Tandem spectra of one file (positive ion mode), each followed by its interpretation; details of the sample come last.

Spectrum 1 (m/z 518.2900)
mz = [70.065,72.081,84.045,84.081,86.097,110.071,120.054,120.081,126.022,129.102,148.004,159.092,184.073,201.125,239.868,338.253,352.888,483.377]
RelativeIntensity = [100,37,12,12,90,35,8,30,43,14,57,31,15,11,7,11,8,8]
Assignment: Best ion formula, uncertain: C27H45NNaO5S+. Observed at 3.8 min.
Possible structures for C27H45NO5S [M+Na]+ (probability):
CC(CCC(=O)NCCS(=O)(=O)O)C1CCC2C3CCC4CC(C=O)CCC4(C)C3CCC12C (in silico): 17%
something else: 83%
Assigned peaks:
201.125 = C12H18NaO+
184.073 = C10H11NNaO+
126.022 = C2H8NO3S+
120.081 = C8H10N+
86.097 = C5H12N+
84.081 = C5H10N+
84.045 = C4H6NO+
72.081 = C4H10N+
70.065 = C4H8N+

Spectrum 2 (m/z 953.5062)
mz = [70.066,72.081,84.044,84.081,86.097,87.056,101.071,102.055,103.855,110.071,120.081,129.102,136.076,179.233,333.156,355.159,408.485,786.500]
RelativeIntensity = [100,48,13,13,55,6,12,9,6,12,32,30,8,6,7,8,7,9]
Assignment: Likely formula C44H70N10O12 ([M+Na]+, ion C44H70N10NaO12+). Another ion of the same compound would help confirm this. Observed at 3.8 min.
Assigned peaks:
136.076 = C8H10NO+
120.081 = C8H10N+
110.071 = C5H8N3+
102.055 = C4H8NO2+
101.071 = C4H9N2O+
87.056 = C3H7N2O+
86.097 = C5H12N+
84.081 = C5H10N+
84.044 = C4H6NO+
72.081 = C4H10N+
70.066 = C4H8N+

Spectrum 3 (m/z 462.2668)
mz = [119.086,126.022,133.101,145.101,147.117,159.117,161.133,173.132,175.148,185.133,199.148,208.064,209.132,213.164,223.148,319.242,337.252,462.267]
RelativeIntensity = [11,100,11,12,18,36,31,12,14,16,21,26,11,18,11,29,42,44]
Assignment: Best ion formula, uncertain: C26H40NO4S+. Observed at 3.8 min.
Assigned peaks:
462.267 = C26H40NO4S+ (precursor)
337.252 = C24H33O+
319.242 = C24H31+
223.148 = C17H19+
213.164 = C16H21+
209.132 = C16H17+
208.064 = C7H14NO4S+
199.148 = C15H19+
185.133 = C14H17+
175.148 = C13H19+
173.132 = C13H17+
161.133 = C12H17+
159.117 = C12H15+
147.117 = C11H15+
145.101 = C11H13+
133.101 = C10H13+
126.022 = C2H8NO3S+
119.086 = C9H11+

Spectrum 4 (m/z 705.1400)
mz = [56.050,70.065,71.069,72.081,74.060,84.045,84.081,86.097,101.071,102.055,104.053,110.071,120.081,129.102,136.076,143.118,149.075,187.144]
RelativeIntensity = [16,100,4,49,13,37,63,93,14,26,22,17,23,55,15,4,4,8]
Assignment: Low-mass fragments fit 136.076 C8H10NO+, 120.081 C8H10N+, 110.071 C5H8N3+, 102.055 C4H8NO2+, 101.071 C4H9N2O+, 86.097 C5H12N+, 84.081 C5H10N+, 84.045 C4H6NO+, 74.060 C3H8NO+, 72.081 C4H10N+, 70.065 C4H8N+, 56.050 C3H6N+. Observed at 3.9 min.

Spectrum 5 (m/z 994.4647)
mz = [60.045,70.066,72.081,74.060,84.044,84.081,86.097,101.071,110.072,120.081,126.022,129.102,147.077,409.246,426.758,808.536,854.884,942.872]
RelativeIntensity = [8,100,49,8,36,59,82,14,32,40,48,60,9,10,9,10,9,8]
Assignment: Low-mass fragments fit 147.077 C5H11N2O3+, 120.081 C8H10N+, 110.072 C5H8N3+, 101.071 C4H9N2O+, 86.097 C5H12N+, 84.081 C5H10N+, 84.044 C4H6NO+, 74.060 C3H8NO+, 72.081 C4H10N+, 70.066 C4H8N+, 60.045 C2H6NO+. Observed at 3.9 min.

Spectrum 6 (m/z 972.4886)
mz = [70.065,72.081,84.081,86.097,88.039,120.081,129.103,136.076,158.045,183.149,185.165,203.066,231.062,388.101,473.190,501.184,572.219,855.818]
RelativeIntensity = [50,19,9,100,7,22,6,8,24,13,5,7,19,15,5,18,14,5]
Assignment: Likely formula C50H66N8O12 ([M+H]+, ion C50H67N8O12+). The selected precursor is its M+1 isotope peak. Observed at 3.9 min.

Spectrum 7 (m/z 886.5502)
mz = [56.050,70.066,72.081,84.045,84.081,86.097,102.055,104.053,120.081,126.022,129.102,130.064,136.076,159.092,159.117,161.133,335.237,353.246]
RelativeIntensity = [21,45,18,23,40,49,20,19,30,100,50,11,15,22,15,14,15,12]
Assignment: Low-mass fragments fit 161.133 C12H17+, 159.117 C12H15+, 159.092 C10H11N2+, 136.076 C8H10NO+, 120.081 C8H10N+, 102.055 C4H8NO2+, 86.097 C5H12N+, 84.081 C5H10N+, 84.045 C4H6NO+, 72.081 C4H10N+, 70.066 C4H8N+, 56.050 C3H6N+. Observed at 3.9 min.

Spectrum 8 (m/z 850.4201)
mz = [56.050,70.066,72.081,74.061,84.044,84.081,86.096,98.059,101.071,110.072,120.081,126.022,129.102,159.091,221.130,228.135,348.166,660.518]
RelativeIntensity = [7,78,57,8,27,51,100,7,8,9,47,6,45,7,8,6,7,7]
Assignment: Likely formula C43H57N9O8 ([M+Na]+, ion C43H57N9NaO8+). Another ion of the same compound would help confirm this. Observed at 3.9 min.
Assigned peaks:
159.091 = C10H11N2+
120.081 = C8H10N+
110.072 = C5H8N3+
101.071 = C4H9N2O+
98.059 = C5H8NO+
86.096 = C5H12N+
84.081 = C5H10N+
84.044 = C4H6NO+
74.061 = C3H8NO+
72.081 = C4H10N+
70.066 = C4H8N+
56.050 = C3H6N+

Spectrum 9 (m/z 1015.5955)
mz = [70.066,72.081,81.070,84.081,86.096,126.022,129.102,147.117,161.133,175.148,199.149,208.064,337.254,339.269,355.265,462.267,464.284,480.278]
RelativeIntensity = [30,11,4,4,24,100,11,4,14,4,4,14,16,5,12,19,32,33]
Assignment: Low-mass fragments fit 161.133 C12H17+, 86.096 C5H12N+, 72.081 C4H10N+, 70.066 C4H8N+. Observed at 3.9 min.

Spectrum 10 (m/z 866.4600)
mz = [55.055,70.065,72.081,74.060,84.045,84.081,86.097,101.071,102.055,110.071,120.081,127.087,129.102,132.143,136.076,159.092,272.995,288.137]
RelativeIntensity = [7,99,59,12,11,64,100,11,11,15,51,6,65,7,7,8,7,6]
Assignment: Low-mass fragments fit 159.092 C10H11N2+, 136.076 C8H10NO+, 127.087 C6H11N2O+, 120.081 C8H10N+, 110.071 C5H8N3+, 102.055 C4H8NO2+, 101.071 C4H9N2O+, 86.097 C5H12N+, 84.081 C5H10N+, 84.045 C4H6NO+, 74.060 C3H8NO+, 72.081 C4H10N+, 70.065 C4H8N+, 55.055 C4H7+. Observed at 3.9 min.

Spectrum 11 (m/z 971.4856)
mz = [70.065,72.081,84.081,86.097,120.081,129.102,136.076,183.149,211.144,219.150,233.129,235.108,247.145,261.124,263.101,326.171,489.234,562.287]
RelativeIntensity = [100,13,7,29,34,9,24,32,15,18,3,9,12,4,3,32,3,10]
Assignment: Likely formula C50H66N8O12 ([M+H]+, ion C50H67N8O12+). Observed at 3.9 min.
Assigned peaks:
261.124 = C14H17N2O3+
247.145 = C14H19N2O2+
235.108 = C12H15N2O3+
219.150 = C13H19N2O+
211.144 = C11H19N2O2+
183.149 = C10H19N2O+
136.076 = C8H10NO+
120.081 = C8H10N+
86.097 = C5H12N+
84.081 = C5H10N+
72.081 = C4H10N+
70.065 = C4H8N+

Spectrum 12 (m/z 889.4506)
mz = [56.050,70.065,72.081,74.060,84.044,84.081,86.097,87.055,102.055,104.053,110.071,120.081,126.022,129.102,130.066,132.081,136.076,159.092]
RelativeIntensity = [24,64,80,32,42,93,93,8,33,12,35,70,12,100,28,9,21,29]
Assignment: Low-mass fragments fit 159.092 C10H11N2+, 136.076 C8H10NO+, 132.081 C9H10N+, 130.066 C9H8N+, 120.081 C8H10N+, 110.071 C5H8N3+, 102.055 C4H8NO2+, 87.055 C3H7N2O+, 86.097 C5H12N+, 84.081 C5H10N+, 84.044 C4H6NO+, 74.060 C3H8NO+, 72.081 C4H10N+, 70.065 C4H8N+, 56.050 C3H6N+. Observed at 4.0 min.

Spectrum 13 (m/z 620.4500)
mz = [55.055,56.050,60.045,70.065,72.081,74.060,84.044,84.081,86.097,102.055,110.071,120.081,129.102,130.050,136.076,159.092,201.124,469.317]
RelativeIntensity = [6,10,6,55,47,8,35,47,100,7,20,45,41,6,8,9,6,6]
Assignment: Low-mass fragments fit 159.092 C10H11N2+, 136.076 C8H10NO+, 130.050 C5H8NO3+, 120.081 C8H10N+, 110.071 C5H8N3+, 102.055 C4H8NO2+, 86.097 C5H12N+, 84.081 C5H10N+, 84.044 C4H6NO+, 74.060 C3H8NO+, 72.081 C4H10N+, 70.065 C4H8N+, 60.045 C2H6NO+, 56.050 C3H6N+. Observed at 4.0 min.

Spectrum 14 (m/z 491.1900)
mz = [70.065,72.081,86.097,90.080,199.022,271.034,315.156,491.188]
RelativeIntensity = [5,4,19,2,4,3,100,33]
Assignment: Formula candidates: C24H28N4NaO6+ (score 0.10, explains 94%). Low-mass fragments fit 86.097 C5H12N+. Observed at 4.0 min.

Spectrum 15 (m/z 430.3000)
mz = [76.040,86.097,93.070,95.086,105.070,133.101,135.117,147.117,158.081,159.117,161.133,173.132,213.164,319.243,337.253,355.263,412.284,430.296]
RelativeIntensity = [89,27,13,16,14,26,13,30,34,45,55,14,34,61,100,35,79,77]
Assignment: Low-mass fragments fit 161.133 C12H17+, 159.117 C12H15+, 158.081 C7H12NO3+, 147.117 C11H15+, 135.117 C10H15+, 133.101 C10H13+, 105.070 C8H9+, 95.086 C7H11+, 93.070 C7H9+, 86.097 C5H12N+, 76.040 C2H6NO2+. Observed at 4.0 min.

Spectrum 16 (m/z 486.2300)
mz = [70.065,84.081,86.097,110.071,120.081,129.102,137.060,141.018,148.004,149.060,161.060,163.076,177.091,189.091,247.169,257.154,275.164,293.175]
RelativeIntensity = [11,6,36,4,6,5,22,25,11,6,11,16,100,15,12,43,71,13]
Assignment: Formula candidates: C18H36N3O12+ (score 0.21, explains 93%). Low-mass fragments fit 141.018 C6H5O4+, 120.081 C8H10N+, 86.097 C5H12N+, 84.081 C5H10N+, 70.065 C4H8N+. Observed at 4.0 min.

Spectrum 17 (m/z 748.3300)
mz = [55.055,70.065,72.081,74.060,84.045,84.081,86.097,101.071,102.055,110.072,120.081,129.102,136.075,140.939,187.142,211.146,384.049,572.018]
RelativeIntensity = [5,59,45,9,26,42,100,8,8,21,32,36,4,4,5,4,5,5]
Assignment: Low-mass fragments fit 120.081 C8H10N+, 110.072 C5H8N3+, 102.055 C4H8NO2+, 101.071 C4H9N2O+, 86.097 C5H12N+, 84.081 C5H10N+, 84.045 C4H6NO+, 74.060 C3H8NO+, 72.081 C4H10N+, 70.065 C4H8N+. Observed at 4.0 min.

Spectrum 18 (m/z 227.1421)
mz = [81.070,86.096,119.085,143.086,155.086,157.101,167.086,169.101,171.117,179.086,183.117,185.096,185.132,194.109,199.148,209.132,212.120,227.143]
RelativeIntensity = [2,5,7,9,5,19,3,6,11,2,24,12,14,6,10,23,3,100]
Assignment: Neutral losses: H2O to 209.132, CO to 199.148, C2H2O to 185.132, C3H6 to 185.096. Low-mass fragments fit 171.117 C13H15+, 169.101 C13H13+, 157.101 C12H13+, 155.086 C12H11+, 143.086 C11H11+, 119.085 C9H11+, 81.070 C6H9+. Observed at 4.1 min.

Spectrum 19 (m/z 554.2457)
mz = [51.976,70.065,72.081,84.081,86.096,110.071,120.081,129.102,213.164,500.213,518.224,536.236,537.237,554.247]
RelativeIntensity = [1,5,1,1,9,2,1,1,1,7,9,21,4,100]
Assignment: Formula candidates: C24H36N5O10+ (score 0.22, explains 88%). Neutral losses: H2O to 536.236, 2 H2O to 518.224. Low-mass fragments fit 120.081 C8H10N+, 110.071 C5H8N3+, 86.096 C5H12N+, 84.081 C5H10N+, 72.081 C4H10N+, 70.065 C4H8N+. Observed at 4.1 min.

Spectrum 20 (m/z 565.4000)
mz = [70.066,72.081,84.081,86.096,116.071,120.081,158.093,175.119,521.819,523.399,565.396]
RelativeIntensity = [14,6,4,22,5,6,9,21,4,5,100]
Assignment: Low-mass fragments fit 120.081 C8H10N+, 116.071 C5H10NO2+, 86.096 C5H12N+, 84.081 C5H10N+, 72.081 C4H10N+, 70.066 C4H8N+. Observed at 4.2 min.

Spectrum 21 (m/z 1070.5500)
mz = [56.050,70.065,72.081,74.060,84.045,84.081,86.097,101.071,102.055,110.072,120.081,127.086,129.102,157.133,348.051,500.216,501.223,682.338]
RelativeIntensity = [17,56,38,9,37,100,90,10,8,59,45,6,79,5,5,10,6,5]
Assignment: Low-mass fragments fit 127.086 C6H11N2O+, 120.081 C8H10N+, 110.072 C5H8N3+, 102.055 C4H8NO2+, 101.071 C4H9N2O+, 86.097 C5H12N+, 84.081 C5H10N+, 84.045 C4H6NO+, 74.060 C3H8NO+, 72.081 C4H10N+, 70.065 C4H8N+, 56.050 C3H6N+. Observed at 4.2 min.

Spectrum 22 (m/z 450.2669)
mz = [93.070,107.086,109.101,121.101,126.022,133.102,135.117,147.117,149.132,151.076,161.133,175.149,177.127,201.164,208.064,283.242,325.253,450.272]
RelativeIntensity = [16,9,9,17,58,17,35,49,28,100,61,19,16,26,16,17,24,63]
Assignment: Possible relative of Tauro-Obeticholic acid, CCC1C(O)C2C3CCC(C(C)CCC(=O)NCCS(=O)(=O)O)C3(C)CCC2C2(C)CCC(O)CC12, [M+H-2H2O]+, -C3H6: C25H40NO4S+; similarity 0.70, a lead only. Formula candidates: C25H40NO4S+ (score 0.89, explains 100%). Assuming C25H40NO4S+: fragments: 325.253 C23H33O+, 283.242 C21H31+, 208.064 C7H14NO4S+, 201.164 C15H21+, 177.127 C12H17O+, 175.149 C13H19+, 161.133 C12H17+, 151.076 C9H11O2+, 149.132 C11H17+, 147.117 C11H15+, 135.117 C10H15+, 133.102 C10H13+, 126.022 C2H8NO3S+, 121.101 C9H13+, 109.101 C8H13+, 107.086 C8H11+, 93.070 C7H9+. Observed at 4.2 min.

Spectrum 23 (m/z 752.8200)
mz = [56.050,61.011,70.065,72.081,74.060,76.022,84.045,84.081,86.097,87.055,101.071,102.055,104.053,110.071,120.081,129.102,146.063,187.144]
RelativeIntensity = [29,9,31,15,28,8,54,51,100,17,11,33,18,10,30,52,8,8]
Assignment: Low-mass fragments fit 120.081 C8H10N+, 110.071 C5H8N3+, 102.055 C4H8NO2+, 101.071 C4H9N2O+, 87.055 C3H7N2O+, 86.097 C5H12N+, 84.081 C5H10N+, 84.045 C4H6NO+, 74.060 C3H8NO+, 72.081 C4H10N+, 70.065 C4H8N+, 56.050 C3H6N+. Observed at 4.2 min.

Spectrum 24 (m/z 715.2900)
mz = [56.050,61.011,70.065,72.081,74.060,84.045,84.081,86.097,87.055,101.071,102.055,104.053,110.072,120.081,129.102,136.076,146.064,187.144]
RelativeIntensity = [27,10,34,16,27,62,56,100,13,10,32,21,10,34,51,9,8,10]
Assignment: Formula candidates: C37H43N6O7S+ (score 0.08, explains 100%). Low-mass fragments fit 136.076 C8H10NO+, 120.081 C8H10N+, 110.072 C5H8N3+, 102.055 C4H8NO2+, 101.071 C4H9N2O+, 87.055 C3H7N2O+, 86.097 C5H12N+, 84.081 C5H10N+, 84.045 C4H6NO+, 74.060 C3H8NO+, 72.081 C4H10N+, 70.065 C4H8N+, 56.050 C3H6N+. Observed at 4.2 min.

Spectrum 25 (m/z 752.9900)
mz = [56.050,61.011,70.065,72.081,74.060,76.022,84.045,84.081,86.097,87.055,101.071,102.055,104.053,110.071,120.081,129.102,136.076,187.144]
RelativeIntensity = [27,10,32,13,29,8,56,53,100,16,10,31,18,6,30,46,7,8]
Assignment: Low-mass fragments fit 136.076 C8H10NO+, 120.081 C8H10N+, 110.071 C5H8N3+, 102.055 C4H8NO2+, 101.071 C4H9N2O+, 87.055 C3H7N2O+, 86.097 C5H12N+, 84.081 C5H10N+, 84.045 C4H6NO+, 74.060 C3H8NO+, 72.081 C4H10N+, 70.065 C4H8N+, 56.050 C3H6N+. Observed at 4.2 min.

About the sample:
Sample origin: Mus musculus
MS platform: Q Exactive
Material: duodenum
Method: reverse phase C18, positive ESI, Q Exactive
Extract: methanol-water (1:1)
Data set: ABX 3D Mouse Plates 1-16
Tags: 3DMouse
